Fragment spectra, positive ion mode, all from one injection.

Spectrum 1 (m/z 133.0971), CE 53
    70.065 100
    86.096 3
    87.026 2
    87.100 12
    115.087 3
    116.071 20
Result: Likely Ornithine, NCCCC(N)C(=O)O (C5H12N2O2, [M+H]+). Likely class: Carboxylic acids and derivatives. The spectrum may be mixed. Retention time: 17.2 min.
Structure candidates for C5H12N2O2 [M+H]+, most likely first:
Ornithine, NCCCC(N)C(=O)O (82%)
something else (18%)
Peak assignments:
116.071 C5H10NO2+ (NH3 lost)
70.065 C4H8N+ (CH5NO2 lost)

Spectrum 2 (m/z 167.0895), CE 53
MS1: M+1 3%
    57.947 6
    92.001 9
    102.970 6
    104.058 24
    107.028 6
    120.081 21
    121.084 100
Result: Ion formula C9H12NO2+; adduct and structure open. The selected precursor is its M+1 isotope peak. Retention time: 17.4 min.

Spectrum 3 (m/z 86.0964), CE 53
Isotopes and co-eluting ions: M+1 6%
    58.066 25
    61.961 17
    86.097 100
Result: Ion formula C5H12N+; adduct and structure open. A better scan would help confirm this. Retention time: 19.2 min.
Peak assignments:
86.097 C5H12N+ precursor
58.066 C3H8N+ (C2H4 lost)

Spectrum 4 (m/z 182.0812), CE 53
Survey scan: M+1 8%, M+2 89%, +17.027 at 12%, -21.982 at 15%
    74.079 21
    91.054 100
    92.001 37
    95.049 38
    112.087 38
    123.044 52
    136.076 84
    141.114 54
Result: [M+H]+ of C9H11NO3; probably Tyrosine, NC(Cc1ccc(O)cc1)C(=O)O or a near isomer. Likely class: Carboxylic acids and derivatives. Retention time: 20.0 min.
Structure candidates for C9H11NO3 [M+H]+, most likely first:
Tyrosine, NC(Cc1ccc(O)cc1)C(=O)O (42%)
something else (58%)
Peak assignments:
136.076 C8H10NO+ (CH2O2 lost)
123.044 C7H7O2+ (C2H5NO lost)
95.049 C6H7O+ (C3H5NO2 lost)
91.054 C7H7+ (C2H5NO3 lost)

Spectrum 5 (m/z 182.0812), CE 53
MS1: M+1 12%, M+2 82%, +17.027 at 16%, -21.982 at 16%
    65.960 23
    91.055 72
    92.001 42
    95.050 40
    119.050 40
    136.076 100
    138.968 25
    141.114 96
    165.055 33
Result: Tentatively Tyrosine, NC(Cc1ccc(O)cc1)C(=O)O or a related isomer (C9H11NO3, [M+H]+). Likely class: Carboxylic acids and derivatives. Retention time: 21.3 min.
Structure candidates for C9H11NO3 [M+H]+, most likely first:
Tyrosine, NC(Cc1ccc(O)cc1)C(=O)O (13%)
3-Hydroxyphenylalanine, NC(Cc1cccc(O)c1)C(=O)O (8%)
o-Tyrosine, NC(Cc1ccccc1O)C(=O)O (4%)
something else (75%)
Peak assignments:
165.055 C9H9O3+ (NH3 lost)
136.076 C8H10NO+ (CH2O2 lost)
119.050 C8H7O+ (CH5NO2 lost)
95.050 C6H7O+ (C3H5NO2 lost)
91.055 C7H7+ (C2H5NO3 lost)

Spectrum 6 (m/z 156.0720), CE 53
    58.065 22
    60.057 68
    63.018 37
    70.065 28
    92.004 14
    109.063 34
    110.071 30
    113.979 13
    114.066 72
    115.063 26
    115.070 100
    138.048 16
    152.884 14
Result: No formula scored well. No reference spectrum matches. Retention time: 21.7 min.

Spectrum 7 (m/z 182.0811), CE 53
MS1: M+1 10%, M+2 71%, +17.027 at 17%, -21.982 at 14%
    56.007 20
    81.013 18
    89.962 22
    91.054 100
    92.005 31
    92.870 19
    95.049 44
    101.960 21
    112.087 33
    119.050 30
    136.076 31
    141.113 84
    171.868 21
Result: Ion formula C9H12NO3+; adduct and structure open. A better scan would help confirm this. Retention time: 22.4 min.

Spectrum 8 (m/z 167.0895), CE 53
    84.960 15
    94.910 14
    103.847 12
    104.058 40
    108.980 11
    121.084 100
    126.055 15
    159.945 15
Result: Ion formula C9H12NO2+; adduct and structure open. The selected precursor is its M+1 isotope peak. The spectrum may be mixed. Retention time: 22.5 min.

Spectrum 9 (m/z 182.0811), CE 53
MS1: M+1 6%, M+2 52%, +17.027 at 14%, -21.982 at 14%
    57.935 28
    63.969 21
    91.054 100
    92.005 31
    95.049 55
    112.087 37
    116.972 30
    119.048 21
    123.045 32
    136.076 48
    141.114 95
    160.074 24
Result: Ion formula C9H12NO3+; adduct and structure open. A better scan would help confirm this. Retention time: 23.7 min.

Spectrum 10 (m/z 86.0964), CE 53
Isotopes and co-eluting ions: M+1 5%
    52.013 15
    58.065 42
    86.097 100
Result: Ion formula C5H12N+; adduct and structure open. A better scan would help confirm this. Retention time: 24.1 min.
Structure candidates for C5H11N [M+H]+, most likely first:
pentan-2-imine, CCCC(C)=N (12%)
something else (88%)
Peak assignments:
86.097 C5H12N+ precursor
58.065 C3H8N+ (C2H4 lost)

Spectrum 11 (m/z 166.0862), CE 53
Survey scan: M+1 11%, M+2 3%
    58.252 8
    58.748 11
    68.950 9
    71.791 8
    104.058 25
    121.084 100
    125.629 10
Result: Ion formula probably C9H12NO2+. Some main peaks are unassigned, so the spectrum may be mixed. Retention time: 24.7 min.

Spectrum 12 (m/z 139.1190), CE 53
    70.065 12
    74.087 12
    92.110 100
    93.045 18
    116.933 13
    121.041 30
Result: No formula scored well. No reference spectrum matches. Retention time: 25.0 min.

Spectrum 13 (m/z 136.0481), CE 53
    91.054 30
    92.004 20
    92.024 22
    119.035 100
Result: Ion formula C4H7N3NaO+; adduct and structure open. This ion alone may not settle the call. The spectrum may be mixed. Retention time: 25.4 min.

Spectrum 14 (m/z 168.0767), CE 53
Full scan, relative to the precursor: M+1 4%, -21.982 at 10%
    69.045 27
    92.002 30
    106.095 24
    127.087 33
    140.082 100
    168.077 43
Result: Ion formula probably C7H10N3O2+. Retention time: 28.0 min.
Structure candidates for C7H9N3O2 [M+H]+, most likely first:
N-(5-formyl-1-methylimidazol-4-yl)-N-methylformamide, CN(C=O)c1ncn(C)c1C=O (27%)
6-amino-3-methyl-1,5-dihydropyrrolo[2,3-b][1,4]oxazin-2-one, CC1Oc2[nH]c(N)cc2NC1=O (7%)
something else (66%)
Peak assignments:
168.077 C7H10N3O2+ precursor
140.082 C6H10N3O+ (CO lost)
69.045 C3H5N2+ (C4H5NO2 lost)

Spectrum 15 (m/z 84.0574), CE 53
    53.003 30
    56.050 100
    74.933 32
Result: Likely formula C3H5N3 ([M+H]+, ion C3H6N3+). The spectrum may be mixed. Retention time: 29.6 min.

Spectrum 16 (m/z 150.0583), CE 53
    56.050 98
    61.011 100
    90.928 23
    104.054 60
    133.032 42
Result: Mass differences fit NH3 to 133.032, CH2O2 to 104.054. By mass alone: 56.050 C3H6N+. No formula scored well. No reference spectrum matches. Retention time: 29.6 min.

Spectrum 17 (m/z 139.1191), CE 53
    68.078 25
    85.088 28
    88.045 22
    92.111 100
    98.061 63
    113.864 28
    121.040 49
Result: Mass differences fit 3 H2O to 85.088. No formula scored well. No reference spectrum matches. Retention time: 30.2 min.

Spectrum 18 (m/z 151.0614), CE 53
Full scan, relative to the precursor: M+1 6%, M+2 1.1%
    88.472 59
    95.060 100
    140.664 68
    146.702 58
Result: Ion formula C6H7N4O+; adduct and structure open. A better scan would help confirm this. Some main peaks are unassigned, so the spectrum may be mixed. Retention time: 32.1 min.

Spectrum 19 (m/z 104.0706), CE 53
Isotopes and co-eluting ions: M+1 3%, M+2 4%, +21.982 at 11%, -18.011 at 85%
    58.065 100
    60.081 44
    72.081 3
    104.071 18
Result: Likely formula C4H9NO2 ([M+H]+, ion C4H10NO2+). Likely class: Carboxylic acids and derivatives. Retention time: 32.4 min.
Structure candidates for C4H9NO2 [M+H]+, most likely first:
Dimethylglycine, CN(C)CC(=O)O (27%)
N-Ethylglycine, CCNCC(=O)O (4%)
something else (69%)
Peak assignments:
104.071 C4H10NO2+ precursor
60.081 C3H10N+ (CO2 lost)
58.065 C3H8N+ (CH2O2 lost)

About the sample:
Source: Mus musculus
Instrument: Thermo Q Exactive Orbitrap
Study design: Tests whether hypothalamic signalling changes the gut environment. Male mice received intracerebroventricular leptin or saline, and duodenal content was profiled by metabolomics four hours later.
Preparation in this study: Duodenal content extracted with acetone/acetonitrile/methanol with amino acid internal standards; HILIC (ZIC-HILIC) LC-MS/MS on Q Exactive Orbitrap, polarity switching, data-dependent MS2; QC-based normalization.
Dose: 3 µg per mouse
Material: duodenum intestinal content
Time: 4 h after injection
Treatment: intracerebroventricular leptin
Data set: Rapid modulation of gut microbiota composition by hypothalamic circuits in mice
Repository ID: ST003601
